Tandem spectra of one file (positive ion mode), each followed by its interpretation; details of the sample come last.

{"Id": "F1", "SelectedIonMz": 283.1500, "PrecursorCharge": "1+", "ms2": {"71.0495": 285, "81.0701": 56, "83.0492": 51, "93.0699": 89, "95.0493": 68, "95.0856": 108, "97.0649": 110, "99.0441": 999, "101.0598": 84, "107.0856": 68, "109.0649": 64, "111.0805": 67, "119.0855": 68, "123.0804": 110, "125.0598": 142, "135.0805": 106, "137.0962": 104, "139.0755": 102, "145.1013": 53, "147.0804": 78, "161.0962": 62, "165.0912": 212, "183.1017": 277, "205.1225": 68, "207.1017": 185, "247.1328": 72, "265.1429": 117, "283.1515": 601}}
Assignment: By mass alone: 145.1013 C11H13+, 119.0855 C9H11+, 107.0856 C8H11+, 97.0649 C6H9O+, 95.0856 C7H11+, 93.0699 C7H9+, 83.0492 C5H7O+, 81.0701 C6H9+, 71.0495 C4H7O+. Tentative formulas, best first: C10H23N2O7+ (score 0.14, explains 70%). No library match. Retention 161 s.

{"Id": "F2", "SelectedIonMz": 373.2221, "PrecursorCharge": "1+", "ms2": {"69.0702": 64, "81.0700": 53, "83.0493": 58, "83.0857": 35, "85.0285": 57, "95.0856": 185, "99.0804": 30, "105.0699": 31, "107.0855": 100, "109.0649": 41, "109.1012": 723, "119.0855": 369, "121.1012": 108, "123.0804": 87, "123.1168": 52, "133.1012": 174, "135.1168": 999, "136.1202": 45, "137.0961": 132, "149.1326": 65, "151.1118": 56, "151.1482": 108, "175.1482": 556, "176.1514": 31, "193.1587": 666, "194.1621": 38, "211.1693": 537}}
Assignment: Likely formula C19H32O7 ([M+H]+, ion C19H33O7+). Class: Fatty Acyls. Retention 162 s.
Possible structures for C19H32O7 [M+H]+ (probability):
- 12% CC1=CC(=O)CC(C)(C)C1CCC(C)OC1OC(CO)C(O)C(O)C1O
- 88% none of these
Peak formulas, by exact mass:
- 69.0702 C5H9+
- 81.0700 C6H9+
- 83.0493 C5H7O+
- 85.0285 C4H5O2+
- 95.0856 C7H11+
- 107.0855 C8H11+
- 109.0649 C7H9O+
- 109.1012 C8H13+
- 119.0855 C9H11+
- 123.1168 C9H15+
- 135.1168 C10H15+
- 137.0961 C9H13O+
- 149.1326 C11H17+
- 151.1118 C10H15O+
- 151.1482 C11H19+
- 175.1482 C13H19+
- 193.1587 C13H21O+
- 211.1693 C13H23O2+

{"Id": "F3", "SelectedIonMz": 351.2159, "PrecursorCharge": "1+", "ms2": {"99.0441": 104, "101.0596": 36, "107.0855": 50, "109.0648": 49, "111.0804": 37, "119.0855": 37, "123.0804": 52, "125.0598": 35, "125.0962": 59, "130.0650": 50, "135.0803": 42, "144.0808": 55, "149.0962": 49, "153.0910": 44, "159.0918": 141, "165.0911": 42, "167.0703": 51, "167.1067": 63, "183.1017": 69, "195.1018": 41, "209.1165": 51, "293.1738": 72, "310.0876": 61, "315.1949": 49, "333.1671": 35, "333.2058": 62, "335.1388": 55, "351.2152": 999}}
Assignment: The ion is C20H31O5+. A better scan would help confirm this. Retention 162 s.
Peak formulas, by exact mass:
- 99.0441 C5H7O2+
- 101.0596 C5H9O2+
- 107.0855 C8H11+
- 109.0648 C7H9O+
- 111.0804 C7H11O+
- 119.0855 C9H11+
- 125.0598 C7H9O2+
- 135.0803 C9H11O+
- 149.0962 C10H13O+
- 153.0910 C9H13O2+
- 165.0911 C10H13O2+
- 167.0703 C9H11O3+
- 167.1067 C10H15O2+
- 183.1017 C10H15O3+
- 195.1018 C11H15O3+
- 209.1165 C12H17O3+
- 293.1738 C17H25O4+ loss of C3H6O
- 315.1949 C20H27O3+ loss of 2 H2O
- 333.2058 C20H29O4+ loss of H2O
- 351.2152 C20H31O5+ precursor

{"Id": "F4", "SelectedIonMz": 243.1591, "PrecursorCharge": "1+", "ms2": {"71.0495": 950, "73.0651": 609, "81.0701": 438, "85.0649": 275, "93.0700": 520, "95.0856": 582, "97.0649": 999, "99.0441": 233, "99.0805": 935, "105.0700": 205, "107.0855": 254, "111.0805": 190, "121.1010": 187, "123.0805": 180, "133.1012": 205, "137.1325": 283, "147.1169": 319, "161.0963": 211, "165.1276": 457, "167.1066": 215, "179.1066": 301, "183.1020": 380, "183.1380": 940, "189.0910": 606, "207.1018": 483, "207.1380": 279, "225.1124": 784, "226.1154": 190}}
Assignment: Likely formula C13H22O4 ([M+H]+, ion C13H23O4+). Retention 162 s.
Peak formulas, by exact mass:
- 71.0495 C4H7O+
- 73.0651 C4H9O+
- 81.0701 C6H9+
- 85.0649 C5H9O+
- 93.0700 C7H9+
- 95.0856 C7H11+
- 97.0649 C6H9O+
- 99.0441 C5H7O2+
- 99.0805 C6H11O+
- 105.0700 C8H9+
- 107.0855 C8H11+
- 111.0805 C7H11O+
- 137.1325 C10H17+
- 147.1169 C11H15+ loss of C2H8O4
- 161.0963 C11H13O+ loss of C2H10O3
- 165.1276 C11H17O+ loss of C2H6O3
- 167.1066 C10H15O2+ loss of C3H8O2
- 179.1066 C11H15O2+ loss of C2H8O2
- 183.1020 C10H15O3+ loss of C3H8O
- 183.1380 C11H19O2+ loss of C2H4O2
- 207.1380 C13H19O2+ loss of 2 H2O

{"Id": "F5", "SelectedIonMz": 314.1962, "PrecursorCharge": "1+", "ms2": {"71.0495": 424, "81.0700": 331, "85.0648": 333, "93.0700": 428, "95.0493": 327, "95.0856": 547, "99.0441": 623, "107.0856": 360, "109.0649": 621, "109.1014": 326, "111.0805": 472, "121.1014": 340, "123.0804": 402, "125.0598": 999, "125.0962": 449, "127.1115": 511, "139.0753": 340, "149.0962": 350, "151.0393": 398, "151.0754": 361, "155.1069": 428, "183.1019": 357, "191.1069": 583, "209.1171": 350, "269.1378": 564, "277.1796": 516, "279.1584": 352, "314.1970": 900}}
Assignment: Likely formula C16H24O5 ([M+NH4]+, ion C16H28NO5+). Retention 163 s.
Peak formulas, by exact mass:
- 71.0495 C4H7O+
- 81.0700 C6H9+
- 85.0648 C5H9O+
- 93.0700 C7H9+
- 95.0493 C6H7O+
- 95.0856 C7H11+
- 99.0441 C5H7O2+
- 107.0856 C8H11+
- 109.0649 C7H9O+
- 109.1014 C8H13+
- 111.0805 C7H11O+
- 125.0598 C7H9O2+
- 127.1115 C8H15O+
- 139.0753 C8H11O2+
- 149.0962 C10H13O+
- 151.0393 C8H7O3+
- 151.0754 C9H11O2+
- 155.1069 C9H15O2+
- 183.1019 C10H15O3+
- 209.1171 C12H17O3+
- 269.1378 C14H21O5+ loss of C2H7N
- 279.1584 C16H23O4+ loss of H2O + NH3
- 314.1970 C16H28NO5+ precursor

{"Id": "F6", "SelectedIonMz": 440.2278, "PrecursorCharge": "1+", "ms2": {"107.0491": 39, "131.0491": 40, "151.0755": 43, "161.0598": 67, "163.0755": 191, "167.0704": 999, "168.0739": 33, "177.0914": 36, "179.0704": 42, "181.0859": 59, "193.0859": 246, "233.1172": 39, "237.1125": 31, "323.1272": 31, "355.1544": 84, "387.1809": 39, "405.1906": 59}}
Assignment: Tentatively 5,5'-Dimethoxysecoisolariciresinol, COc1cc(CC(CO)C(CO)Cc2cc(OC)c(O)c(OC)c2)cc(OC)c1O (C22H30O8, [M+NH4]+). Class: Dibenzylbutane lignans. Retention 163 s.
Possible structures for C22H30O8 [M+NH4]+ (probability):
- 54% 5,5'-Dimethoxysecoisolariciresinol, COc1cc(CC(CO)C(CO)Cc2cc(OC)c(O)c(OC)c2)cc(OC)c1O
- 46% none of these
Peak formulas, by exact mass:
- 151.0755 C9H11O2+
- 161.0598 C10H9O2+
- 163.0755 C10H11O2+
- 167.0704 C9H11O3+
- 179.0704 C10H11O3+
- 181.0859 C10H13O3+
- 193.0859 C11H13O3+
- 355.1544 C21H23O5+ loss of CH11NO3
- 405.1906 C22H29O7+ loss of H2O + NH3

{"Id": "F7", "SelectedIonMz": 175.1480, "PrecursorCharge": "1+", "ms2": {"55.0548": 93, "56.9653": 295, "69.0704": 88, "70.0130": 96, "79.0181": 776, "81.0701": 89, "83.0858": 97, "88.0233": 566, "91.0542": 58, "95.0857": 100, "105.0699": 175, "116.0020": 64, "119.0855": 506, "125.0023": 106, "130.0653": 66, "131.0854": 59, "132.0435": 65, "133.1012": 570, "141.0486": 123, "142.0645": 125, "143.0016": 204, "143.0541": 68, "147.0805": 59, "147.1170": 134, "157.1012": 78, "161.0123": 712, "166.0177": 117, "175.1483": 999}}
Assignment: The ion is C13H19+. Some main peaks are unassigned, so the spectrum may be mixed. Retention 163 s.

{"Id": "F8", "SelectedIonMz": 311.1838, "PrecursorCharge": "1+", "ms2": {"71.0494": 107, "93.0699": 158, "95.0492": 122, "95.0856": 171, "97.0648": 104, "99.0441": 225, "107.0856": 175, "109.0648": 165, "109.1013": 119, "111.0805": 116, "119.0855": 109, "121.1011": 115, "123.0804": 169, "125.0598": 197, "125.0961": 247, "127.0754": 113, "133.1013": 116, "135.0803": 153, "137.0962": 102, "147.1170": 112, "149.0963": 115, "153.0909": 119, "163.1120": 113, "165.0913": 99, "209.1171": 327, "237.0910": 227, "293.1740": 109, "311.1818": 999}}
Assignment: Mass differences fit H2O to 293.1740. By mass alone: 163.1120 C11H15O+, 149.0963 C10H13O+, 147.1170 C11H15+, 137.0962 C9H13O+, 119.0855 C9H11+, 109.1013 C8H13+, 107.0856 C8H11+, 95.0856 C7H11+, 93.0699 C7H9+, 71.0494 C4H7O+. No formula scored well. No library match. Retention 163 s.

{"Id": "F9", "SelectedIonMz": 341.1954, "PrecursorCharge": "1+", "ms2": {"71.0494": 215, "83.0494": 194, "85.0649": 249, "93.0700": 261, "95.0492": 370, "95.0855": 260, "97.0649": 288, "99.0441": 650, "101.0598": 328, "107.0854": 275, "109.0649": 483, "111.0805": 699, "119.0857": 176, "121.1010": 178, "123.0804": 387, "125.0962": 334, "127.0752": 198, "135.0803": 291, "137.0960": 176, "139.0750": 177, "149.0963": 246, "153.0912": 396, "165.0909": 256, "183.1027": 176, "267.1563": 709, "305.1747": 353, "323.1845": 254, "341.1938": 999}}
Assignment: Tentative composition C18H29O6+. A better scan would help confirm this. Retention 164 s.
Peak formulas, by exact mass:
- 71.0494 C4H7O+
- 83.0494 C5H7O+
- 85.0649 C5H9O+
- 93.0700 C7H9+
- 95.0492 C6H7O+
- 95.0855 C7H11+
- 97.0649 C6H9O+
- 99.0441 C5H7O2+
- 101.0598 C5H9O2+
- 107.0854 C8H11+
- 109.0649 C7H9O+
- 111.0805 C7H11O+
- 119.0857 C9H11+
- 127.0752 C7H11O2+
- 135.0803 C9H11O+
- 137.0960 C9H13O+
- 139.0750 C8H11O2+
- 149.0963 C10H13O+
- 153.0912 C9H13O2+
- 165.0909 C10H13O2+
- 183.1027 C10H15O3+
- 305.1747 C18H25O4+ loss of 2 H2O
- 323.1845 C18H27O5+ loss of H2O
- 341.1938 C18H29O6+ precursor

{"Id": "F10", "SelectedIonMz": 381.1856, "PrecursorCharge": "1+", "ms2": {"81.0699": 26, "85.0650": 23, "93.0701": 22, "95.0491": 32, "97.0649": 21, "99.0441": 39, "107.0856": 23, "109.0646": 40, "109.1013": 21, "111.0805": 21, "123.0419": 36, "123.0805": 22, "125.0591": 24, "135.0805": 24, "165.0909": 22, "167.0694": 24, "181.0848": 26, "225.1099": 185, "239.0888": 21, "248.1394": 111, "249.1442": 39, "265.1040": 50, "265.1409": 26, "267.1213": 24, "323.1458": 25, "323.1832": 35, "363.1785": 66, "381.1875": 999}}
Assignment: By mass alone: 109.1013 C8H13+, 107.0856 C8H11+, 97.0649 C6H9O+, 93.0701 C7H9+, 85.0650 C5H9O+, 81.0699 C6H9+. No formula scored well. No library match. Retention 165 s.

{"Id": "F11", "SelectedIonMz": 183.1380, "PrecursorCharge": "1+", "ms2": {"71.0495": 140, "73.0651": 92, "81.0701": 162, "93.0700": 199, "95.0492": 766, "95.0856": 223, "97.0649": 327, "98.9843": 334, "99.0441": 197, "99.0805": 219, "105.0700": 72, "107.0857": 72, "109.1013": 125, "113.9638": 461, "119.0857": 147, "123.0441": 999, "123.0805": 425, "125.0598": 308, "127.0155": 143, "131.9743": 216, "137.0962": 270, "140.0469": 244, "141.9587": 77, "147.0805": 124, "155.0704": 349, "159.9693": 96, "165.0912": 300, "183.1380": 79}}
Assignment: Likely formula C11H18O2 ([M+H]+, ion C11H19O2+). Retention 166 s.
Peak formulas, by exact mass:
- 71.0495 C4H7O+
- 73.0651 C4H9O+
- 81.0701 C6H9+
- 93.0700 C7H9+ loss of C4H10O2
- 95.0492 C6H7O+ loss of C5H12O
- 95.0856 C7H11+ loss of C4H8O2
- 97.0649 C6H9O+ loss of C5H10O
- 99.0441 C5H7O2+ loss of C6H12
- 99.0805 C6H11O+ loss of C5H8O
- 105.0700 C8H9+ loss of C3H10O2
- 107.0857 C8H11+ loss of C3H8O2
- 109.1013 C8H13+ loss of C3H6O2
- 119.0857 C9H11+ loss of C2H8O2
- 125.0598 C7H9O2+ loss of C4H10
- 137.0962 C9H13O+ loss of C2H6O
- 183.1380 C11H19O2+ precursor

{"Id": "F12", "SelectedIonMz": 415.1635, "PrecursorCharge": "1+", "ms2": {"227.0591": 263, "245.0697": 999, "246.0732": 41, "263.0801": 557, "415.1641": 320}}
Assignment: Tentative formulas, best first: C17H27N4O6S+ (score 0.11, explains 100%). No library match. Retention 167 s.

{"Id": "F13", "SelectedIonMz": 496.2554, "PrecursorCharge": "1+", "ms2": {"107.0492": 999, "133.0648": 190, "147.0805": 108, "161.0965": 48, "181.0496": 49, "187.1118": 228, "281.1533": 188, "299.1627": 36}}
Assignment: [M+NH4]+ of C25H34O9; a weak lead is OCC1OC(OC(CCc2ccc(O)cc2)CC(O)CCc2ccc(O)cc2)C(O)C(O)C1O or something close to it. Retention 168 s.
Possible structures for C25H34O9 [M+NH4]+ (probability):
- 52% OCC1OC(OC(CCc2ccc(O)cc2)CC(O)CCc2ccc(O)cc2)C(O)C(O)C1O
- 6% OCC1OC(OC(CCc2ccc(O)cc2)C(O)CCCc2ccc(O)cc2)C(O)C(O)C1O
- 42% none of these
Peak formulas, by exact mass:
- 107.0492 C7H7O+
- 133.0648 C9H9O+
- 147.0805 C10H11O+
- 161.0965 C11H13O+
- 181.0496 C9H9O4+
- 187.1118 C13H15O+

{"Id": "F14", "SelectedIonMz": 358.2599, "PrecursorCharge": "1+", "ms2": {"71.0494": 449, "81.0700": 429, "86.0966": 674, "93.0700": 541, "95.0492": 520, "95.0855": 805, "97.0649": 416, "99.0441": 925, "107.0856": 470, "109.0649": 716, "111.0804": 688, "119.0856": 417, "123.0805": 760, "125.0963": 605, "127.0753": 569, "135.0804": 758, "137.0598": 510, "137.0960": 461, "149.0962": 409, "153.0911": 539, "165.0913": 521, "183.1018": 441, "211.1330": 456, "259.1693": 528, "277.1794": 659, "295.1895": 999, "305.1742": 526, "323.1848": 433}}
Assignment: Tentative composition C19H36NO5+. A better scan would help confirm this. Retention 168 s.
Peak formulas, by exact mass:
- 71.0494 C4H7O+
- 81.0700 C6H9+
- 93.0700 C7H9+
- 95.0492 C6H7O+
- 95.0855 C7H11+
- 97.0649 C6H9O+
- 99.0441 C5H7O2+
- 107.0856 C8H11+
- 109.0649 C7H9O+
- 111.0804 C7H11O+
- 119.0856 C9H11+
- 127.0753 C7H11O2+
- 135.0804 C9H11O+
- 137.0598 C8H9O2+
- 137.0960 C9H13O+
- 149.0962 C10H13O+
- 153.0911 C9H13O2+
- 165.0913 C10H13O2+
- 183.1018 C10H15O3+
- 211.1330 C12H19O3+
- 259.1693 C17H23O2+ loss of C2H13NO3
- 277.1794 C17H25O3+ loss of C2H11NO2
- 295.1895 C17H27O4+ loss of C2H9NO

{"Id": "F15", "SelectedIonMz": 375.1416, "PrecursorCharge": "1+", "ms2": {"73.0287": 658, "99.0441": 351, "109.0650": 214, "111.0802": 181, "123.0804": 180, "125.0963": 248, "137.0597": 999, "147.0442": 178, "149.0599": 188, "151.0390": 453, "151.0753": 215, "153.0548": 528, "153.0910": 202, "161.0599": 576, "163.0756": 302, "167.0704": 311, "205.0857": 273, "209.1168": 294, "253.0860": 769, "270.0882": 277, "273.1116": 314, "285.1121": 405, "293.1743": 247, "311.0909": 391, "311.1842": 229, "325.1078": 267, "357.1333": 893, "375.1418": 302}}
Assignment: Tentative composition C20H23O7+. A better scan would help confirm this. Retention 169 s.
Possible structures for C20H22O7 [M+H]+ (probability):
- 26% COc1cc(C2Oc3c(OC)cc(C(=O)CCO)cc3C2CO)ccc1O
- 74% none of these
Peak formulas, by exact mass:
- 73.0287 C3H5O2+
- 99.0441 C5H7O2+
- 109.0650 C7H9O+
- 111.0802 C7H11O+
- 137.0597 C8H9O2+
- 147.0442 C9H7O2+
- 149.0599 C9H9O2+
- 151.0390 C8H7O3+
- 151.0753 C9H11O2+
- 153.0548 C8H9O3+
- 153.0910 C9H13O2+
- 161.0599 C10H9O2+
- 163.0756 C10H11O2+
- 167.0704 C9H11O3+
- 205.0857 C12H13O3+
- 209.1168 C12H17O3+
- 253.0860 C16H13O3+
- 270.0882 C16H14O4+•
- 273.1116 C16H17O4+
- 285.1121 C17H17O4+ loss of C3H6O3
- 311.0909 C18H15O5+ loss of C2H8O2
- 325.1078 C19H17O5+ loss of CH6O2
- 357.1333 C20H21O6+ loss of H2O
- 375.1418 C20H23O7+ precursor

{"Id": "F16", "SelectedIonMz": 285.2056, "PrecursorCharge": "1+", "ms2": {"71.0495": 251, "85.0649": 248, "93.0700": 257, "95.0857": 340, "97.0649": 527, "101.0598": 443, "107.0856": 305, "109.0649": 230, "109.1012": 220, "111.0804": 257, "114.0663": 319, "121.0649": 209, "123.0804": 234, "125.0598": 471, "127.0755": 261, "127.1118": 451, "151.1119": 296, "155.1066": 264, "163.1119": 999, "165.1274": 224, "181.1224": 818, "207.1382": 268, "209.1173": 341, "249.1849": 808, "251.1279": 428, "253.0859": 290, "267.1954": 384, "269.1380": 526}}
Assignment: The ion is C16H29O4+. Retention 171 s.
Peak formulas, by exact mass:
- 71.0495 C4H7O+
- 85.0649 C5H9O+
- 93.0700 C7H9+
- 95.0857 C7H11+
- 97.0649 C6H9O+
- 101.0598 C5H9O2+
- 107.0856 C8H11+
- 109.0649 C7H9O+
- 109.1012 C8H13+
- 111.0804 C7H11O+
- 121.0649 C8H9O+
- 125.0598 C7H9O2+
- 127.0755 C7H11O2+
- 127.1118 C8H15O+
- 151.1119 C10H15O+
- 155.1066 C9H15O2+
- 165.1274 C11H17O+
- 181.1224 C11H17O2+
- 207.1382 C13H19O2+ loss of C3H10O2
- 249.1849 C16H25O2+ loss of 2 H2O
- 267.1954 C16H27O3+ loss of H2O

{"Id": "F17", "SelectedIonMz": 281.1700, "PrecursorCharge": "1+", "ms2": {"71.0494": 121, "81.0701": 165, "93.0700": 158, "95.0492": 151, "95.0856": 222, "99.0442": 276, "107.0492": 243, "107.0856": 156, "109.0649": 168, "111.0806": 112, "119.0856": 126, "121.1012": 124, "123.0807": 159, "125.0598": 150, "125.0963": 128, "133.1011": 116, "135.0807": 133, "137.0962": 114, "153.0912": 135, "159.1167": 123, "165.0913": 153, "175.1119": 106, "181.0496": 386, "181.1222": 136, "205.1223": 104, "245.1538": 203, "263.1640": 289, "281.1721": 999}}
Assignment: By mass alone: 159.1167 C12H15+, 137.0962 C9H13O+, 135.0807 C9H11O+, 119.0856 C9H11+, 111.0806 C7H11O+, 109.0649 C7H9O+, 107.0856 C8H11+, 95.0856 C7H11+, 93.0700 C7H9+, 81.0701 C6H9+, 71.0494 C4H7O+. No formula scored well. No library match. Retention 172 s.

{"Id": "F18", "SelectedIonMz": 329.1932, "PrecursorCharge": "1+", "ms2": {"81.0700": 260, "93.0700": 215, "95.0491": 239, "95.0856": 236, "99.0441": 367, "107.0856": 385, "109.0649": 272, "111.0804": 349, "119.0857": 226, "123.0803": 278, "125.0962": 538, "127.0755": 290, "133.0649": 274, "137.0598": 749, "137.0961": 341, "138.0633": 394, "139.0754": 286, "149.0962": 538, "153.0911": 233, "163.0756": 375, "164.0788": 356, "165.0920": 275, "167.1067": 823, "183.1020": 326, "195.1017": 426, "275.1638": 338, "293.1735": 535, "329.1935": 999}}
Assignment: Mass differences fit 2 H2O to 293.1735. By mass alone: 127.0755 C7H11O2+, 119.0857 C9H11+, 107.0856 C8H11+, 95.0856 C7H11+, 93.0700 C7H9+, 81.0700 C6H9+. No formula scored well. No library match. Retention 172 s.

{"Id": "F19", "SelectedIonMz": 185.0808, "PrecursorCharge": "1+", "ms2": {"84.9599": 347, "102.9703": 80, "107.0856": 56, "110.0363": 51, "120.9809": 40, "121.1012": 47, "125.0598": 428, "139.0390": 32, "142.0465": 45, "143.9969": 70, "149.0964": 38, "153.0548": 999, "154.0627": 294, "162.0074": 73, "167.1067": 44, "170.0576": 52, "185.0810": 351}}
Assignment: Likely 3,4,5-Trimethoxyphenol, COc1cc(O)cc(OC)c1OC or a close isomer (C9H12O4, [M+H]+). Class: Phenols. Retention 172 s.
Possible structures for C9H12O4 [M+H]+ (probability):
- 50% 3,4,5-Trimethoxyphenol, COc1cc(O)cc(OC)c1OC
- 6% 2,3,5-trimethoxyphenol, COc1cc(O)c(OC)c(OC)c1
- 6% 2,4,5-trimethoxyphenol, COc1cc(OC)c(OC)cc1O
- 5% 2,4,6-Trimethoxyphenol, COc1cc(OC)c(O)c(OC)c1
- 33% none of these
Peak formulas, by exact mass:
- 107.0856 C8H11+ loss of CH2O4
- 125.0598 C7H9O2+ loss of C2H4O2
- 153.0548 C8H9O3+ loss of CH4O
- 154.0627 C8H10O3+•
- 185.0810 C9H13O4+ precursor

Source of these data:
Organism: Homo sapiens
MS platform: Q Exactive
Material: vagina
Extract: ethanol-water (9:1)
Clinical group: healthy
Method: C18 positive ESI, Q Exactive
Study: Amerindians UrbanizationGradient
